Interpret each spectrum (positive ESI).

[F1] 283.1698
trace, up to 5%: m/z 108.054 171.023 193.192 206.143 223.164 281.200
minor, 5 to 25%: m/z 115.076 [C6H11O2+ (loss of C13H12)] 133.067 187.166 197.027 216.091 230.213 240.100 260.082 266.152
major, 25 to 60%: m/z 189.124
dominant, over 60%: m/z 107.049 [C7H7O+ (loss of C12H16O)] 283.169 [precursor]
ID: Ion C19H23O2+, likely [M+H]+ of C19H22O2; structure open. Confidence 0.79. RT = 4.5 min

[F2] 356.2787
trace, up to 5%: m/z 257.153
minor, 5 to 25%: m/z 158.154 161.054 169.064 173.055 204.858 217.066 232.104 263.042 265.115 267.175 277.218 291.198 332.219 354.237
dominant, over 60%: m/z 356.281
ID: Ion formula probably C20H38NO4+. A better scan would help confirm this. RT = 4.3 min

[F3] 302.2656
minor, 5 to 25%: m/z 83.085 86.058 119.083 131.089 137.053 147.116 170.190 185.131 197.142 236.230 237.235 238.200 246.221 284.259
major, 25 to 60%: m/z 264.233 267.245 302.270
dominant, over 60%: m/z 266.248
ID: Low-mass fragments fit 83.085 C6H11+. RT = 4.7 min

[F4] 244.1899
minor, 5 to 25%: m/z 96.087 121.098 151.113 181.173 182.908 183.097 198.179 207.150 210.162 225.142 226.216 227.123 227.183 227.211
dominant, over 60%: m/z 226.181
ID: Ion C13H26NO3+, likely [M+H]+ of C13H25NO3; structure open. Some main peaks are unassigned, so the spectrum may be mixed. RT = 4.2 min

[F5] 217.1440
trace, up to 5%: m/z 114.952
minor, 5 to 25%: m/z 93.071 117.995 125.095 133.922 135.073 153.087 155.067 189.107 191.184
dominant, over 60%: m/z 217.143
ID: The ion is C11H21O4+. A better scan would help confirm this. RT = 4.4 min

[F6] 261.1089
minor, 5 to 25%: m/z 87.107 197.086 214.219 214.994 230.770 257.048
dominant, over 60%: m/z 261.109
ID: Ion formula probably C13H18NaO4+. A better scan would help confirm this. RT = 4.2 min

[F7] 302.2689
minor, 5 to 25%: m/z 100.080 112.073 161.040 176.142 179.105 199.066 200.197 226.214 236.239 248.244 249.217 254.247 [C16H32NO+ (loss of CH4O2)] 264.227 267.258 278.085 284.255 285.198
dominant, over 60%: m/z 266.245 [C17H32NO+ (loss of 2 H2O)]
ID: Ion formula probably C17H36NO3+. A better scan would help confirm this. Confidence 0.81. RT = 4.6 min.
Chance of each structure for C17H35NO3 [M+H]+: 2-(1-hydroxytridecyl)pyrrolidine-3,4-diol, CCCCCCCCCCCCC(O)C1NCC(O)C1O 0.09; 2-dodecyl-5-(hydroxymethyl)pyrrolidine-3,4-diol, CCCCCCCCCCCCC1NC(CO)C(O)C1O 0.05; 2-(hydroxymethyl)-6-undecylpiperidine-3,4-diol, CCCCCCCCCCCC1CC(O)C(O)C(CO)N1 0.03; other 0.83

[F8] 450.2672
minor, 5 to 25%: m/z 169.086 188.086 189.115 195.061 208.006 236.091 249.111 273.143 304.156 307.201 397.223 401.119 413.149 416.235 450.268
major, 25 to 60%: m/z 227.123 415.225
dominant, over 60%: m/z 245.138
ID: The ion is C21H40NO9+. A better scan would help confirm this. RT = 4.4 min

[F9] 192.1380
trace, up to 5%: m/z 100.077 109.108 120.045 [C7H6NO+ (loss of C5H12)] 161.053 168.940
minor, 5 to 25%: m/z 119.049 [C8H7O+ (loss of C4H11N)]
dominant, over 60%: m/z 192.137 [precursor]
ID: Ion C12H18NO+, likely [M+H]+ of C12H17NO; structure open. A better scan would help confirm this. Confidence 0.91. RT = 4.3 min.
Chance of each structure for C12H17NO [M+H]+: DEET, CCN(CC)C(=O)c1cccc(C)c1 0.42; other 0.58

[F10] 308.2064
minor, 5 to 25%: m/z 99.043 [C5H7O2+] 130.060 259.156 277.162 292.184
major, 25 to 60%: m/z 101.059 [C5H9O2+] 145.123 [C8H17O2+ (loss of C6H13NO4)] 291.181 [C14H27O6+ (loss of NH3)]
dominant, over 60%: m/z 129.055 [C6H9O3+ (loss of C8H21NO3)] 173.082
ID: Ion C14H30NO6+, likely [M+NH4]+ of C14H26O6; structure open. Confidence 0.99. RT = 4.7 min.
Chance of each structure for C14H26O6 [M+NH4]+: CCCCOCCOCCOC(=O)CCCC(=O)OC (in silico) 0.12; other 0.88

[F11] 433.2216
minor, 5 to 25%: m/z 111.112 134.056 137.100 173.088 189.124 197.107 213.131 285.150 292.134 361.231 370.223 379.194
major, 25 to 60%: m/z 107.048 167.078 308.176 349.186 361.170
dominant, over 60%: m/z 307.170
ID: Ion formula probably C24H33O7+. A better scan would help confirm this. Some main peaks are unassigned, so the spectrum may be mixed. RT = 3.8 min

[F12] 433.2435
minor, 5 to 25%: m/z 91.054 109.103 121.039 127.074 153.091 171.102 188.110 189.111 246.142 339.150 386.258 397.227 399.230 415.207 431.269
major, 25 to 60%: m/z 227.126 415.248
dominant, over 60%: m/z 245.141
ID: Ion formula probably C21H37O9+. RT = 4.4 min

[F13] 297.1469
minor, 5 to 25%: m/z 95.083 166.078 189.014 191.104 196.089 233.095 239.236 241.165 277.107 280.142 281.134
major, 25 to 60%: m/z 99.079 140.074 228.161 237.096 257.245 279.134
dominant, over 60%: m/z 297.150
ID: The ion is C19H21O3+. A better scan would help confirm this. Some main peaks are unassigned, so the spectrum may be mixed. RT = 4.0 min

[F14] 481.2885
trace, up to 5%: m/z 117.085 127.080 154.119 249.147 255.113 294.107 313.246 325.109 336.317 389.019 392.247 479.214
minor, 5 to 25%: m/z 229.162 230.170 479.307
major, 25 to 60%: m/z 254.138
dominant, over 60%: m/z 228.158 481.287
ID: Ion C23H42N2NaO7+, likely [M+Na]+ of C23H42N2O7; structure open. Confidence 0.73. RT = 4.6 min

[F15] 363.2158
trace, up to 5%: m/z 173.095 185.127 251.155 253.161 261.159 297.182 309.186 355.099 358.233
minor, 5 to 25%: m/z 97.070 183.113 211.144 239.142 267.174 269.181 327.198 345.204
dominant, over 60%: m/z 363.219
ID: Ion C21H31O5+, likely [M+H]+ of C21H30O5; structure open. RT = 3.8 min

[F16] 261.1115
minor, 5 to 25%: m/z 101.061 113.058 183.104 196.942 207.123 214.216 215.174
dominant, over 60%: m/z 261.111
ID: Ion formula probably C13H18NaO4+. A better scan would help confirm this. RT = 4.2 min

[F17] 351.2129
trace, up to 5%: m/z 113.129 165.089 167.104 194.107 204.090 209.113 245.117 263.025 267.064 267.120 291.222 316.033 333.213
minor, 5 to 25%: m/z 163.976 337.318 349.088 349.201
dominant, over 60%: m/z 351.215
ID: Ion formula probably C18H32NaO5+. This ion alone may not settle the call. RT = 3.9 min

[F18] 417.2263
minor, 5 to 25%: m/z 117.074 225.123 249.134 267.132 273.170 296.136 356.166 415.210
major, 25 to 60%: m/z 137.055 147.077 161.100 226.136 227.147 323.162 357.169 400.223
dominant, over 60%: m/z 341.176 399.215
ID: [M+H]+ of C24H32O6; a weak lead is Desonide, CC1(C)OC2CC3C4CCC5=CC(=O)C=CC5(C)C4C(O)CC3(C)C2(C(=O)CO)O1 or something close to it. Some main peaks are unassigned, so the spectrum may be mixed. RT = 4.3 min

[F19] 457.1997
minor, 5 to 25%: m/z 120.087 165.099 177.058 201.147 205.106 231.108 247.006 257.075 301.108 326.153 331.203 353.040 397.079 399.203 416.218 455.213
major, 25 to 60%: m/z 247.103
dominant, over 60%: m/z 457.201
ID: The ion is C24H31FNaO6+. This ion alone may not settle the call. RT = 4.3 min

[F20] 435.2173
minor, 5 to 25%: m/z 173.095 [C12H13O+] 213.127 [C15H17O+] 223.113 251.140 275.140 279.136 293.157 311.162 [C20H23O3+ (loss of C4H9FO3)] 321.148 340.158 398.204 416.213
major, 25 to 60%: m/z 225.128 339.162 [C18H24FO5+ (loss of C6H8O)] 357.172 [C18H26FO6+ (loss of C6H6)] 397.201 435.223
dominant, over 60%: m/z 415.213 [C24H31O6+ (loss of HF)]
ID: [M+H]+ of C24H31FO6, probably Triamcinolone acetonide, CC1(C)OC2CC3C4CCC5=CC(=O)C=CC5(C)C4(F)C(O)CC3(C)C2(C(=O)CO)O1. Confidence 0.70. RT = 4.3 min.
Chance of each structure for C24H31FO6 [M+H]+: Triamcinolone acetonide, CC1(C)OC2CC3C4CCC5=CC(=O)C=CC5(C)C4(F)C(O)CC3(C)C2(C(=O)CO)O1 0.70; other 0.30

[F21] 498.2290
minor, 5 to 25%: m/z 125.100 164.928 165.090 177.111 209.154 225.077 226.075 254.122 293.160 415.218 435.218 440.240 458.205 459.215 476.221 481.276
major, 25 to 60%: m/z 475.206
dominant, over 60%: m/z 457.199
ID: Ion formula probably C32H28N5O+. Some main peaks are unassigned, so the spectrum may be mixed. RT = 4.3 min

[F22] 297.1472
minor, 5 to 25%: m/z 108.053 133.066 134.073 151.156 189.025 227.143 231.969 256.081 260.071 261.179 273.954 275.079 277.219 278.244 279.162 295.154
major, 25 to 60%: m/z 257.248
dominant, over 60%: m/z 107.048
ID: Ion C19H21O3+, likely [M+H]+ of C19H20O3; structure open. Some main peaks are unassigned, so the spectrum may be mixed. RT = 4.5 min

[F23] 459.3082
trace, up to 5%: m/z 186.143 196.133 [C11H18NO2+] 441.306
minor, 5 to 25%: m/z 214.145 [C11H20NO3+] 215.149 229.165 342.190 [C17H28NO6+ (loss of C6H15NO)] 459.307 [precursor]
dominant, over 60%: m/z 228.159 [C12H22NO3+]
ID: Ion formula probably C23H43N2O7+. Confidence 0.51. RT = 4.6 min

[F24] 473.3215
minor, 5 to 25%: m/z 143.108 161.067 186.145 203.126 [C10H19O4+] 209.016 210.156 214.134 [C15H18O+•] 243.177 245.075 [C9H13N2O6+] 320.206 [C15H30NO6+ (loss of C9H15NO)] 327.267 [C23H35O+ (loss of CH10N2O6)] 331.225 343.832 455.274 455.308 [C24H43N2O6+ (loss of H2O)] 473.328
dominant, over 60%: m/z 228.159 [C12H22NO3+] 242.174 [C13H24NO3+]
ID: Ion formula probably C24H45N2O7+. Confidence 0.60. RT = 4.7 min

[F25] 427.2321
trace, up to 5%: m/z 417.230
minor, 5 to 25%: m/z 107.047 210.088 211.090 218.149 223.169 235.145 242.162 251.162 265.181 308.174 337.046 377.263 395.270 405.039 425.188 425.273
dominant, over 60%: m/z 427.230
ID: Ion formula probably C20H36NaO8+. This ion alone may not settle the call. RT = 4.3 min

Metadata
Organism or sample type: Homo sapiens
MS platform: maXis
Preparation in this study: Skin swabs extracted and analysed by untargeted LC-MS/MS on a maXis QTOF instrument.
Clinical group: psoriasis
Material: skin swab
Project: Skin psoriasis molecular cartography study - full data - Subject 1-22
Tags: Skin, Psoriasis
Repository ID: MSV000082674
